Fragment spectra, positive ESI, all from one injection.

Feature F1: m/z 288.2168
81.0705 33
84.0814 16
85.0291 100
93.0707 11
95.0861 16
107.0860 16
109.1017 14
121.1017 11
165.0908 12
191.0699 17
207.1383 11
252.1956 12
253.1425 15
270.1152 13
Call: Best ion formula, uncertain: C15H30NO4+. Estimated probability 0.89. Retention 390 s.
Assigned peaks: 81.0705 C6H9+; 84.0814 C5H10N+; 85.0291 C4H5O2+; 93.0707 C7H9+; 95.0861 C7H11+; 107.0860 C8H11+; 109.1017 C8H13+; 207.1383 C13H19O2+; 252.1956 C15H26NO2+

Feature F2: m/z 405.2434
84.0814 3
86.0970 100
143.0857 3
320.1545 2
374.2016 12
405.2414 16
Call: Precursor loses CH5N to 374.2016. Fragments with one fitting formula: 86.0970 C5H12N+. No confident formula. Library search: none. Retention 361 s.

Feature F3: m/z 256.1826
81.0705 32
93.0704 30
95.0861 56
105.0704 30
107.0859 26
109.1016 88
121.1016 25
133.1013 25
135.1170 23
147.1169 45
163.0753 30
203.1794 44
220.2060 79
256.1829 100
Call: Best ion formula, uncertain: C15H27ClN+. Estimated probability 0.61. Retention 440 s.
Assigned peaks: 81.0705 C6H9+; 93.0704 C7H9+; 95.0861 C7H11+; 105.0704 C8H9+; 107.0859 C8H11+; 109.1016 C8H13+; 135.1170 C10H15+; 220.2060 C15H26N+; 256.1829 C15H27ClN+ (precursor)

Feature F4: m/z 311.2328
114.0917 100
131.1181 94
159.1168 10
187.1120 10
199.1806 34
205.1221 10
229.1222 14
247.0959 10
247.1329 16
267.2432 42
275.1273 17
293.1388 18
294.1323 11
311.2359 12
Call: Precursor loses CO2 to 267.2432. Tentative formulas, best first: C17H31N2O3+ (41% of fragment height). The first would be C17H30N2O3 as [M+H]+. Assuming C17H31N2O3+: assigned ions: 267.2432 C16H31N2O+, 199.1806 C11H23N2O+, 159.1168 C12H15+, 131.1181 C6H15N2O+, 114.0917 C6H12NO+. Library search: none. Retention 285 s.

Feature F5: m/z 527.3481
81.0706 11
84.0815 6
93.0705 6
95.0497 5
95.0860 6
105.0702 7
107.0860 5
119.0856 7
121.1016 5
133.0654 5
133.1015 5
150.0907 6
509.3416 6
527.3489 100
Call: Best ion formula, uncertain: C31H47N2O5+. Estimated probability 0.79. Retention 425 s.
Assigned peaks: 81.0706 C6H9+; 84.0815 C5H10N+; 93.0705 C7H9+; 95.0497 C6H7O+; 95.0860 C7H11+; 105.0702 C8H9+; 107.0860 C8H11+; 119.0856 C9H11+; 133.0654 C9H9O+; 527.3489 C31H47N2O5+ (precursor)

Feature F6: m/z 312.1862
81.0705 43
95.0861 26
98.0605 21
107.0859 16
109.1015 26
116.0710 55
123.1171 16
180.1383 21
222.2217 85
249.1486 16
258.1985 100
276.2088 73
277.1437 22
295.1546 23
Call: Fragments with one fitting formula: 109.1015 C8H13+, 107.0859 C8H11+, 98.0605 C5H8NO+, 95.0861 C7H11+, 81.0705 C6H9+. No confident formula. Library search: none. Retention 408 s.

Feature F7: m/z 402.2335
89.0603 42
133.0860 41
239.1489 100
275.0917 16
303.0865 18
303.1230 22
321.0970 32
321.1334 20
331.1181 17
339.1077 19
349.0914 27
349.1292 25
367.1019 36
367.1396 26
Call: Best ion formula, uncertain: C16H36NO10+. This spectrum alone may not be enough to confirm it. Some main peaks are unassigned, so the spectrum may be mixed. Retention 183 s.

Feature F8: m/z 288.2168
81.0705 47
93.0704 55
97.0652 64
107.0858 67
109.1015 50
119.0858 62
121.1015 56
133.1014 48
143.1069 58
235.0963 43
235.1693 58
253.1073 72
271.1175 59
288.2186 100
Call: Likely formula C15H26O4 ([M+NH4]+, ion C15H30NO4+). Estimated probability 0.98. Retention 165 s.
Assigned peaks: 81.0705 C6H9+; 93.0704 C7H9+; 97.0652 C6H9O+; 107.0858 C8H11+; 109.1015 C8H13+; 119.0858 C9H11+; 143.1069 C8H15O2+; 235.1693 C15H23O2+; 288.2186 C15H30NO4+ (precursor)

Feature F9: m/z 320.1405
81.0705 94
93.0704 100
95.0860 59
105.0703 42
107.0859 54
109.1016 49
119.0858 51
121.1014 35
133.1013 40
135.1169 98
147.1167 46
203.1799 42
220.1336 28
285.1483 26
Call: Fragments with one fitting formula: 135.1169 C10H15+, 119.0858 C9H11+, 109.1016 C8H13+, 107.0859 C8H11+, 105.0703 C8H9+, 95.0860 C7H11+, 93.0704 C7H9+, 81.0705 C6H9+. No confident formula. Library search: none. Retention 415 s.

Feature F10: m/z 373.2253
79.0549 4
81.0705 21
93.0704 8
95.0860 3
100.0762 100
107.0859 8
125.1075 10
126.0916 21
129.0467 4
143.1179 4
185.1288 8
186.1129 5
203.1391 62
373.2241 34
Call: Fragments with one fitting formula: 126.0916 C7H12NO+, 125.1075 C7H13N2+, 107.0859 C8H11+, 100.0762 C5H10NO+, 93.0704 C7H9+, 81.0705 C6H9+. No confident formula. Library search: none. Retention 363 s.

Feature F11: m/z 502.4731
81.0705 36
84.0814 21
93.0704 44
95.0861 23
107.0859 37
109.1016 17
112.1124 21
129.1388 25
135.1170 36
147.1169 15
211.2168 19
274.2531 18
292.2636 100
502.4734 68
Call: Best ion formula, uncertain: C32H60N3O+. Estimated probability 0.53. Retention 389 s.
Assigned peaks: 81.0705 C6H9+; 84.0814 C5H10N+; 93.0704 C7H9+; 95.0861 C7H11+; 107.0859 C8H11+; 109.1016 C8H13+; 112.1124 C7H14N+; 129.1388 C7H17N2+; 135.1170 C10H15+; 147.1169 C11H15+; 211.2168 C13H27N2+; 274.2531 C19H32N+; 292.2636 C19H34NO+; 502.4734 C32H60N3O+ (precursor)

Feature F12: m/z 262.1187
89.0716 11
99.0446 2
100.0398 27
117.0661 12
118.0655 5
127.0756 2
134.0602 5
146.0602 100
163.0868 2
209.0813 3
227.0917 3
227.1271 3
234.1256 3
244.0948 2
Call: Likely formula C13H15N3O3 ([M+H]+, ion C13H16N3O3+). Estimated probability 0.78. Retention 242 s.
Assigned peaks: 89.0716 C3H9N2O+; 100.0398 C4H6NO2+; 117.0661 C4H9N2O2+; 118.0655 C8H8N+; 134.0602 C8H8NO+; 146.0602 C9H8NO+

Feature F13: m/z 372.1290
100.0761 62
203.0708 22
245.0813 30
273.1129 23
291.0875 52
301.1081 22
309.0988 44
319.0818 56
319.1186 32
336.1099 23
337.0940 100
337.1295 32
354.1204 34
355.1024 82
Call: The ion is C16H22NO9+. Estimated probability 1.00. Retention 96 s.
Assigned peaks: 203.0708 C12H11O3+; 245.0813 C14H13O4+; 291.0875 C15H15O6+; 319.0818 C16H15O7+; 354.1204 C16H20NO8+; 355.1024 C16H19O9+

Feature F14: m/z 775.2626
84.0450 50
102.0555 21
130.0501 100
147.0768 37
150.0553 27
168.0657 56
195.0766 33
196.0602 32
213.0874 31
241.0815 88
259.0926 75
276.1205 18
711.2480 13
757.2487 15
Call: Likely formula C30H42N6O18 ([M+H]+, ion C30H43N6O18+). Likely class: Carboxylic acids and derivatives. Estimated probability 0.89. Retention 64 s.
Assigned peaks: 84.0450 C4H6NO+; 102.0555 C4H8NO2+; 130.0501 C5H8NO3+; 147.0768 C5H11N2O3+; 150.0553 C8H8NO2+; 168.0657 C8H10NO3+; 195.0766 C9H11N2O3+; 196.0602 C9H10NO4+; 213.0874 C9H13N2O4+; 241.0815 C8H11N5O4+•; 259.0926 C10H15N2O6+; 276.1205 C10H18N3O6+; 711.2480 C29H39N6O15+

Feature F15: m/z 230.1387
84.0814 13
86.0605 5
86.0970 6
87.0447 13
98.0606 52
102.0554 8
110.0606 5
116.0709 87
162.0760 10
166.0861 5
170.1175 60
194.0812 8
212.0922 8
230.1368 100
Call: Precursor loses C2H4O2 to 170.1175, C5H8 to 162.0760, C6H10O4 to 84.0814. Fragments with one fitting formula: 116.0709 C5H10NO2+, 110.0606 C6H8NO+, 102.0554 C4H8NO2+, 98.0606 C5H8NO+, 87.0447 C4H7O2+, 86.0970 C5H12N+, 86.0605 C4H8NO+, 84.0814 C5H10N+. No confident formula. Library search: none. Retention 59 s.

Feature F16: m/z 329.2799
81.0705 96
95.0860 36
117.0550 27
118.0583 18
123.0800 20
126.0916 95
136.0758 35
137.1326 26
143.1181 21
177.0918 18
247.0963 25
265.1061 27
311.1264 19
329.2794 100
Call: Tentative formulas, best first: C18H37N2O3+ (65% of fragment height). The first would be C18H36N2O3 as [M+H]+. Assuming C18H37N2O3+: peaks explained: 177.0918 C11H13O2+, 143.1181 C7H15N2O+, 137.1326 C10H17+, 136.0758 C8H10NO+, 126.0916 C7H12NO+, 123.0800 C8H11O+, 117.0550 C5H9O3+, 95.0860 C7H11+, 81.0705 C6H9+. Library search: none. Retention 225 s.

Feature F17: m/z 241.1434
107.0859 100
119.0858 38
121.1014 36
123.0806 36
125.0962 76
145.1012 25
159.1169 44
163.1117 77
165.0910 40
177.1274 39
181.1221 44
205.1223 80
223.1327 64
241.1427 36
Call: Likely formula C13H20O4 ([M+H]+, ion C13H21O4+). Estimated probability 0.86. Retention 335 s.
Assigned peaks: 107.0859 C8H11+; 119.0858 C9H11+; 123.0806 C8H11O+; 125.0962 C8H13O+; 145.1012 C11H13+; 159.1169 C12H15+; 163.1117 C11H15O+; 165.0910 C10H13O2+; 177.1274 C12H17O+; 181.1221 C11H17O2+; 205.1223 C13H17O2+; 223.1327 C13H19O3+; 241.1427 C13H21O4+ (precursor)

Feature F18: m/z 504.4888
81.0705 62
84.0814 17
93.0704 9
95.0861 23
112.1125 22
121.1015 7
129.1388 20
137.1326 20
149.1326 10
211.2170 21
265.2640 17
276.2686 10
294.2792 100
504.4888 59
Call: Best ion formula, uncertain: C32H62N3O+. Another ion of the same compound would help confirm this. Estimated probability 0.75. Retention 386 s.
Assigned peaks: 81.0705 C6H9+; 84.0814 C5H10N+; 93.0704 C7H9+; 95.0861 C7H11+; 112.1125 C7H14N+; 129.1388 C7H17N2+; 137.1326 C10H17+; 149.1326 C11H17+; 211.2170 C13H27N2+; 265.2640 C17H33N2+; 276.2686 C19H34N+; 294.2792 C19H36NO+; 504.4888 C32H62N3O+ (precursor)

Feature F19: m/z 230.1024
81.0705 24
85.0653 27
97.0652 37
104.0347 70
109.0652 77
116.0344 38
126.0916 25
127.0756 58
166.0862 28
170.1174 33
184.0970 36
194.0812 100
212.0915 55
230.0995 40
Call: Likely formula C10H15NO5 ([M+H]+, ion C10H16NO5+). Estimated probability 0.86. Retention 55 s.
Assigned peaks: 81.0705 C6H9+; 85.0653 C5H9O+; 97.0652 C6H9O+; 104.0347 C3H6NO3+; 109.0652 C7H9O+; 116.0344 C4H6NO3+; 126.0916 C7H12NO+; 127.0756 C7H11O2+; 166.0862 C9H12NO2+; 184.0970 C9H14NO3+; 194.0812 C10H12NO3+; 212.0915 C10H14NO4+

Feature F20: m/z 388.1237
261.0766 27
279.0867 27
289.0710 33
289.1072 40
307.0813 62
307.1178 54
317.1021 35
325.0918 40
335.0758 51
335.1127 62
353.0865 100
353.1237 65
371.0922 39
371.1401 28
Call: Likely formula C16H18O10 ([M+NH4]+, ion C16H22NO10+). Retention 137 s.

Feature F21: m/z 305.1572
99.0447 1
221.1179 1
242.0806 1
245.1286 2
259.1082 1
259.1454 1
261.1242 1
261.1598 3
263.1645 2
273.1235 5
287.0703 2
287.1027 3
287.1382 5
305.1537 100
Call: Fragments with one fitting formula: 99.0447 C5H7O2+. No confident formula. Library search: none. Retention 41 s.

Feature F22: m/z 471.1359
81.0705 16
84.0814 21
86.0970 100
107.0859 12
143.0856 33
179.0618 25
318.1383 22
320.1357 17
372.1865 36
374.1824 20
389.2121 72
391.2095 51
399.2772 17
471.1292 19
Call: Fragments with one fitting formula: 143.0856 C11H11+, 107.0859 C8H11+, 86.0970 C5H12N+, 84.0814 C5H10N+, 81.0705 C6H9+. No confident formula. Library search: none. Retention 385 s.

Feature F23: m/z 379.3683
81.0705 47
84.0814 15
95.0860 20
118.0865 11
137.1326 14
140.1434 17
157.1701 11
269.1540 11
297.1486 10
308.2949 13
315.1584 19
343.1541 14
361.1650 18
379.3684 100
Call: Likely formula C24H46N2O ([M+H]+, ion C24H47N2O+). Estimated probability 0.75. Retention 374 s.
Assigned peaks: 81.0705 C6H9+; 84.0814 C5H10N+; 95.0860 C7H11+; 137.1326 C10H17+; 140.1434 C9H18N+; 157.1701 C9H21N2+; 308.2949 C20H38NO+; 379.3684 C24H47N2O+ (precursor)

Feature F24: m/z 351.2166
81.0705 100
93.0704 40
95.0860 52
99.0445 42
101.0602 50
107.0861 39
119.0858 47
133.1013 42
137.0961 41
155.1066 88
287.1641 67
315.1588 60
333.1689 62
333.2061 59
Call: Precursor loses H2O to 333.2061. Fragments with one fitting formula: 137.0961 C9H13O+, 119.0858 C9H11+, 107.0861 C8H11+, 101.0602 C5H9O2+, 99.0445 C5H7O2+, 95.0860 C7H11+, 93.0704 C7H9+, 81.0705 C6H9+. No confident formula. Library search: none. Retention 431 s.

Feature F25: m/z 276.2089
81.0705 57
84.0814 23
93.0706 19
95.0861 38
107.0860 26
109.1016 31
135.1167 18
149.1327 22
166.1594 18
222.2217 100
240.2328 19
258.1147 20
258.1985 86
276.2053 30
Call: Precursor loses H2O to 258.1985, HCl to 240.2328. Fragments with one fitting formula: 166.1594 C11H20N+, 149.1327 C11H17+, 109.1016 C8H13+, 107.0860 C8H11+, 95.0861 C7H11+, 93.0706 C7H9+, 84.0814 C5H10N+, 81.0705 C6H9+. Tentative formulas, best first: C15H31ClNO+ (76% of fragment height). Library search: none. Retention 394 s.

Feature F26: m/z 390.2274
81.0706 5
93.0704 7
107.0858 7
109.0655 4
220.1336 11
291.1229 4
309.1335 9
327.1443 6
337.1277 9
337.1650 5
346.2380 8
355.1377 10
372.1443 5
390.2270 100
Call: Precursor loses CO2 to 346.2380. Fragments with one fitting formula: 109.0655 C7H9O+, 107.0858 C8H11+, 93.0704 C7H9+. No confident formula. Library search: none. Retention 321 s.

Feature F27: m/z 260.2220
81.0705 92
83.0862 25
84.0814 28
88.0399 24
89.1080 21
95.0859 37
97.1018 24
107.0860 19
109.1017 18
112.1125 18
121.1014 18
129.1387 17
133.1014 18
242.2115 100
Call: The ion is C14H30NO3+. A better scan would help confirm this. Estimated probability 0.96. Retention 425 s.
Assigned peaks: 81.0705 C6H9+; 83.0862 C6H11+; 84.0814 C5H10N+; 88.0399 C3H6NO2+; 95.0859 C7H11+; 97.1018 C7H13+; 107.0860 C8H11+; 109.1017 C8H13+; 112.1125 C7H14N+; 242.2115 C14H28NO2+

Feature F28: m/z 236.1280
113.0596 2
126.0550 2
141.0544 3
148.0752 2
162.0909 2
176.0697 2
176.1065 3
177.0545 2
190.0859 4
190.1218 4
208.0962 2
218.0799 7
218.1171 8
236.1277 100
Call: The ion is C13H18NO3+. A better scan would help confirm this. Retention 91 s.

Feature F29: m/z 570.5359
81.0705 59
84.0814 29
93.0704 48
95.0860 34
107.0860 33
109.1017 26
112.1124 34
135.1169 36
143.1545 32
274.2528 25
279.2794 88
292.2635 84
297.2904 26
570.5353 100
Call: Fragments with one fitting formula: 143.1545 C8H19N2+, 135.1169 C10H15+, 112.1124 C7H14N+, 109.1017 C8H13+, 107.0860 C8H11+, 95.0860 C7H11+, 93.0704 C7H9+, 84.0814 C5H10N+, 81.0705 C6H9+. No confident formula. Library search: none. Retention 438 s.

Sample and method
Source given for the study: environmental samples
MS platform: Q Exactive
Study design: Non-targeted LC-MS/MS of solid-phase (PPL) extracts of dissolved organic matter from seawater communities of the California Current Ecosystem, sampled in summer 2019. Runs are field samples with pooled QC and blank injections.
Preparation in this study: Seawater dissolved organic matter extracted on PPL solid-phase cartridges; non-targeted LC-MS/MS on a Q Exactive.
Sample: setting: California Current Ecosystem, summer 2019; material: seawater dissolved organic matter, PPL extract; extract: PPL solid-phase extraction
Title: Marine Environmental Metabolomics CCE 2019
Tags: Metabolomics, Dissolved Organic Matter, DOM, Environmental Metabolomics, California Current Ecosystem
